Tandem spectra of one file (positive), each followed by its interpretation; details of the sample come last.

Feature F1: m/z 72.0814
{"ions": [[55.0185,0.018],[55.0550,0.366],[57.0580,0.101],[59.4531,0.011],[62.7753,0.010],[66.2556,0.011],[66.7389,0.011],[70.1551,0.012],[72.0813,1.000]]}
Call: Tentative composition C4H10N+. tR 8.8 min.
Fragment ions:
  72.0813: C4H10N+ precursor
  55.0550: C4H7+ loss of NH3

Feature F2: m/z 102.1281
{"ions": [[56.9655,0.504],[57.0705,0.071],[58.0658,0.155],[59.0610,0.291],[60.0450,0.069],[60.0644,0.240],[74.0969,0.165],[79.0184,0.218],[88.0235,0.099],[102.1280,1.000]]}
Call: Tentative composition C6H16N+. tR 9.2 min.

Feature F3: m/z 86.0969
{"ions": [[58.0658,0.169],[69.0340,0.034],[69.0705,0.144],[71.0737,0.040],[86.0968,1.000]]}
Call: Ion C5H12N+, likely [M+H]+ of C5H11N; structure open. tR 8.8 min.
Fragment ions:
  86.0968: C5H12N+ precursor
  69.0705: C5H9+ loss of NH3
  58.0658: C3H8N+ loss of C2H4
Possible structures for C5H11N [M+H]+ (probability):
  Piperidine, C1CCNCC1: 0.40
  3-methylbutan-1-imine, CC(C)CC=N: 0.10
  2-methylbutan-1-imine, CCC(C)C=N: 0.04
  none of these: 0.46

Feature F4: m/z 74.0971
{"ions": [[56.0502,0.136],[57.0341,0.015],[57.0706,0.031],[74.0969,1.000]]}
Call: The ion is C4H12N+. tR 9.1 min.

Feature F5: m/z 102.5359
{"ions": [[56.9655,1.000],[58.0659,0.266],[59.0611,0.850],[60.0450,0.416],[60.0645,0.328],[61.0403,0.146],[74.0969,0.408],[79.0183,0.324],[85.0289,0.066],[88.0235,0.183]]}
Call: No formula scored well. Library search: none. tR 9.0 min.

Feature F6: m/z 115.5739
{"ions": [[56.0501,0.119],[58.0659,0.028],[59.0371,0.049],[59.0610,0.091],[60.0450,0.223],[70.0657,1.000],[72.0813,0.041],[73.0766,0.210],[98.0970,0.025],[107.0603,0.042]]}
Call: No formula scored well. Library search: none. tR 9.3 min.

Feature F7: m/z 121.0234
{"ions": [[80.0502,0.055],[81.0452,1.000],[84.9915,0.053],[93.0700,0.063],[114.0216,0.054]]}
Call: No formula scored well. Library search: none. tR 9.3 min.

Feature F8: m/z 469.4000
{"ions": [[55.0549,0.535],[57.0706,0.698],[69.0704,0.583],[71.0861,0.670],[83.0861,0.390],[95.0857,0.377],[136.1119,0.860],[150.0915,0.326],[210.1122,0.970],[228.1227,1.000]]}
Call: Tentative composition C27H53N2O4+. tR 9.2 min.
Fragment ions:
  228.1227: C11H18NO4+
  210.1122: C11H16NO3+
  150.0915: C9H12NO+
  136.1119: C9H14N+
  95.0857: C7H11+
  83.0861: C6H11+
  71.0861: C5H11+
  69.0704: C5H9+
  57.0706: C4H9+
  55.0549: C4H7+

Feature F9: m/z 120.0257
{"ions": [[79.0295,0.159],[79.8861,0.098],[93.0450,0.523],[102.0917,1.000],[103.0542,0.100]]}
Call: No formula scored well. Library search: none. tR 9.3 min.

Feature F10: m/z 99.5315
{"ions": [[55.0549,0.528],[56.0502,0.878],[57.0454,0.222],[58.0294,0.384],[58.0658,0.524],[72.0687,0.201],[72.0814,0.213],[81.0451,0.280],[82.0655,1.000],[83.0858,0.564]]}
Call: No formula scored well. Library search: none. tR 9.3 min.

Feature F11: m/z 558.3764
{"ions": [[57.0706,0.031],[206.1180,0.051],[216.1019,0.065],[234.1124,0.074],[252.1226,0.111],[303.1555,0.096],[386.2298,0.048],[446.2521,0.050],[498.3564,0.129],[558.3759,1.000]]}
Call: Neutral losses: C2H4O2 to 498.3564. Fragments with one fitting formula: 57.0706 C4H9+. Candidate ion formulas, none certain: C26H57NO9P+ (97% of fragment height). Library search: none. tR 9.1 min.

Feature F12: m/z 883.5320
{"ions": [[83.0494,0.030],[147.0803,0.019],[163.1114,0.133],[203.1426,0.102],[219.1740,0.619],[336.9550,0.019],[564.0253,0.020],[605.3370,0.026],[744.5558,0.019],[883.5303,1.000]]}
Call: Tentative composition C52H76NaO10+. This ion alone may not settle the call. tR 8.9 min.
Fragment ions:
  883.5303: C52H76NaO10+ precursor
  605.3370: C33H49O10+
  219.1740: C15H23O+
  203.1426: C14H19O+
  163.1114: C11H15O+
  83.0494: C5H7O+

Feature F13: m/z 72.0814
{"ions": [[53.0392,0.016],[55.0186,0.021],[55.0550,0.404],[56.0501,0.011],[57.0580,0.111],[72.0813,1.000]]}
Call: Tentative composition C4H10N+. tR 9.2 min.
Fragment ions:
  72.0813: C4H10N+ precursor
  55.0550: C4H7+ loss of NH3

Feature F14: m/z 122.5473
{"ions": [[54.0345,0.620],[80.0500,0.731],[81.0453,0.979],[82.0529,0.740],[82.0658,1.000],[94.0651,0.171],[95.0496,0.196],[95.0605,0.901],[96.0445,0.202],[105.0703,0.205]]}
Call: No formula scored well. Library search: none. tR 9.2 min.

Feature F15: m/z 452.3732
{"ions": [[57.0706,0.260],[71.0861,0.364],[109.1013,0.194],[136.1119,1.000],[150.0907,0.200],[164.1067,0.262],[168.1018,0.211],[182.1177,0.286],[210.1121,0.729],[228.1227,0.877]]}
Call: Tentative composition C27H50NO4+. tR 9.1 min.
Fragment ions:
  228.1227: C11H18NO4+
  210.1121: C11H16NO3+
  182.1177: C10H16NO2+
  168.1018: C9H14NO2+
  164.1067: C10H14NO+
  150.0907: C9H12NO+
  136.1119: C9H14N+
  109.1013: C8H13+
  71.0861: C5H11+
  57.0706: C4H9+

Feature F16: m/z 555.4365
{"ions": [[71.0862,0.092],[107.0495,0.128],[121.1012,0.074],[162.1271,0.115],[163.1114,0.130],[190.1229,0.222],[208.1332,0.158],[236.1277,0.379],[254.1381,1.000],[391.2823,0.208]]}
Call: Fragments with one fitting formula: 121.1012 C9H13+, 71.0862 C5H11+. Candidate ion formulas, none certain: C31H59N2O6+ (97% of fragment height). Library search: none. tR 9.1 min.

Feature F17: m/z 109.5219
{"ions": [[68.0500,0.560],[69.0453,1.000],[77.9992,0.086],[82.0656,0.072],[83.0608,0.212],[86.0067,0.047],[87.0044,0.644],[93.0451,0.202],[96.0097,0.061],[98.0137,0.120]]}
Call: No formula scored well. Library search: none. tR 9.2 min.

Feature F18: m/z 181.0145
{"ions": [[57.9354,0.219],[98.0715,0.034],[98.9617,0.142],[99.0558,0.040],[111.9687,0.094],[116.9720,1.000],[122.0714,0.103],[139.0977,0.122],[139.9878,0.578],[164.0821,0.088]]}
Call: Likely inorganic or metal-containing ion. tR 9.3 min.

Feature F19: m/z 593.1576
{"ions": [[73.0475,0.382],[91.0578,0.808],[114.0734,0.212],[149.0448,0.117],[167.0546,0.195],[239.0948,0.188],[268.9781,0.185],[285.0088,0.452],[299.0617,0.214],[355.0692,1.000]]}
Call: Likely siloxane background ion. tR 8.9 min.

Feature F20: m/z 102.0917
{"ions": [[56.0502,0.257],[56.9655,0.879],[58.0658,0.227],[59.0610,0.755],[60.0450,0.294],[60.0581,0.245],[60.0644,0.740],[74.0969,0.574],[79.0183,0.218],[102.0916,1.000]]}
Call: The ion is C5H12NO+. tR 9.3 min.

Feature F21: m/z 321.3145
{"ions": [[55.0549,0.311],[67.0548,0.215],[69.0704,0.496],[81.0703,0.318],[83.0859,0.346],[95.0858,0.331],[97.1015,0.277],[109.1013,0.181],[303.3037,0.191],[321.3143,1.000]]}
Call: Ion C22H41O+, likely [M+H-H2O]+ of C22H42O2; structure open. Likely class: Fatty Acyls. tR 9.2 min.
Fragment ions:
  321.3143: C22H41O+ precursor
  303.3037: C22H39+ loss of H2O
  109.1013: C8H13+
  97.1015: C7H13+
  95.0858: C7H11+
  83.0859: C6H11+
  81.0703: C6H9+
  69.0704: C5H9+
  67.0548: C5H7+
  55.0549: C4H7+

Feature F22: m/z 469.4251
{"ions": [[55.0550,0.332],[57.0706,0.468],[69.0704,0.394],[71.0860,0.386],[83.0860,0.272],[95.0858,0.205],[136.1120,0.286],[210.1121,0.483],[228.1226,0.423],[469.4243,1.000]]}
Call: Tentative composition C29H57O4+. tR 9.1 min.
Fragment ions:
  469.4243: C29H57O4+ precursor
  95.0858: C7H11+
  83.0860: C6H11+
  71.0860: C5H11+
  69.0704: C5H9+
  57.0706: C4H9+
  55.0550: C4H7+

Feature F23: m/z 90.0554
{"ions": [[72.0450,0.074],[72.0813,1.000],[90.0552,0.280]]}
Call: The ion is C3H8NO2+. Much of the strong signal is not assigned to this ion. tR 9.2 min.

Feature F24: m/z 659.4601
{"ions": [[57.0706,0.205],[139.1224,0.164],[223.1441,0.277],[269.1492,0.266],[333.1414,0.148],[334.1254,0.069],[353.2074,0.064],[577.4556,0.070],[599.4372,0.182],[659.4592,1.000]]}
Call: Tentative composition C36H64N2NaO7+. tR 9.2 min.
Fragment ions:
  659.4592: C36H64N2NaO7+ precursor
  599.4372: C34H60N2NaO5+ loss of C2H4O2
  223.1441: C12H19N2O2+
  139.1224: C8H15N2+
  57.0706: C4H9+

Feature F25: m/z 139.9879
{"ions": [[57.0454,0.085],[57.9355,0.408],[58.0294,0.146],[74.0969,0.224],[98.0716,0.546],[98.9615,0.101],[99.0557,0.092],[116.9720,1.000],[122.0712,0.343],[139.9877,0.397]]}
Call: No formula scored well. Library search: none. tR 9.2 min.

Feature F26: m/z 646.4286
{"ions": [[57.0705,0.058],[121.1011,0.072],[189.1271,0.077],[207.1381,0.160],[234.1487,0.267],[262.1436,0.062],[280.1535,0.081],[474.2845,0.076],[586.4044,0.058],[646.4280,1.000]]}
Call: Tentative composition C35H61NNaO8+. This scan alone may not settle the call. tR 9.0 min.
Fragment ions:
  646.4280: C35H61NNaO8+ precursor
  474.2845: C25H41NNaO6+
  262.1436: C15H20NO3+
  234.1487: C14H20NO2+
  207.1381: C13H19O2+
  189.1271: C13H17O+
  121.1011: C9H13+
  57.0705: C4H9+

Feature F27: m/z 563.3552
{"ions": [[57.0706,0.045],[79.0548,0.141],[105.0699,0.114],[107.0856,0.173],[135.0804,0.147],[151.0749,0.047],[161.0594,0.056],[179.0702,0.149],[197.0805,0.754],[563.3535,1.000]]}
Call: Fragments with one fitting formula: 107.0856 C8H11+, 105.0699 C8H9+, 79.0548 C6H7+, 57.0706 C4H9+. Candidate ion formulas, none certain: C32H51O8+ (84% of fragment height). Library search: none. tR 9.1 min.

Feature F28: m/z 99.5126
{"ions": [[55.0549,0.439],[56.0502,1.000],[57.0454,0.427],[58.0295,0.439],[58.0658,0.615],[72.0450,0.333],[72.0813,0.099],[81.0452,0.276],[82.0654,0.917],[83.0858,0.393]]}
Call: No formula scored well. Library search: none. tR 9.3 min.

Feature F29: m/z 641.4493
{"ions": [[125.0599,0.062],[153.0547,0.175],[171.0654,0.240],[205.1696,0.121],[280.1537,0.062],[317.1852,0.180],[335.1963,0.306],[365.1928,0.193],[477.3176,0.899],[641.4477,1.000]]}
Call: No formula scored well. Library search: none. tR 9.2 min.

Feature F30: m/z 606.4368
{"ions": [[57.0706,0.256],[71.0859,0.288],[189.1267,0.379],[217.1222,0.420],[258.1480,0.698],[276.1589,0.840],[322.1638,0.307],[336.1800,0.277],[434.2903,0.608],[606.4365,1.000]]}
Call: Candidate ion formulas, none certain: C35H60NO7+ (100% of fragment height). Assuming C35H60NO7+: fragment formulas: 434.2903 C25H40NO5+, 336.1800 C18H26NO5+, 322.1638 C17H24NO5+, 276.1589 C16H22NO3+, 258.1480 C16H20NO2+, 217.1222 C14H17O2+, 189.1267 C13H17O+, 71.0859 C5H11+, 57.0706 C4H9+. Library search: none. tR 9.3 min.

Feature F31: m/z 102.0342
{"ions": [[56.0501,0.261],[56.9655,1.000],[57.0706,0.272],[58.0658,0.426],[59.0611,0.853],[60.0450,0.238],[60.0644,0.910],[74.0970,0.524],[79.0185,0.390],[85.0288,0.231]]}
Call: No formula scored well. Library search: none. tR 9.3 min.

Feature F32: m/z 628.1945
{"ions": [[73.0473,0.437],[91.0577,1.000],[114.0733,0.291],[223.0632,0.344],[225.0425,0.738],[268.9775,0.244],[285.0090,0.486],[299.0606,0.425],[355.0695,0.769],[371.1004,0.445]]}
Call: Likely siloxane background ion. tR 8.9 min.

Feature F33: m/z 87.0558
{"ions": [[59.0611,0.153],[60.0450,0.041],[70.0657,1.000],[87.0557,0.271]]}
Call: Tentative composition C3H7N2O+. The call may need more than this one scan. tR 9.1 min.

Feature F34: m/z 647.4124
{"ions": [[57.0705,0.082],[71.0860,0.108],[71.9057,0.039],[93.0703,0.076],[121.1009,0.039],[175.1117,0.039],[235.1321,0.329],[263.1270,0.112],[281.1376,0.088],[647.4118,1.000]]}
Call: Tentative composition C35H60NaO9+. This scan alone may not settle the call. tR 9.3 min.
Fragment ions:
  647.4118: C35H60NaO9+ precursor
  175.1117: C12H15O+
  121.1009: C9H13+
  93.0703: C7H9+
  71.0860: C5H11+
  57.0705: C4H9+

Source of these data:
MS platform: Q Exactive Plus
Run details: extract: methanol/dichloromethane/ethyl acetate/acetonitrile 1:1:1:1; method: C18 reverse phase, positive mode, Q Exactive Plus; setting: city: Newalla; material: backyard soil; state: OK
Dataset: Universtiy of Oklahoma USA soils 2019
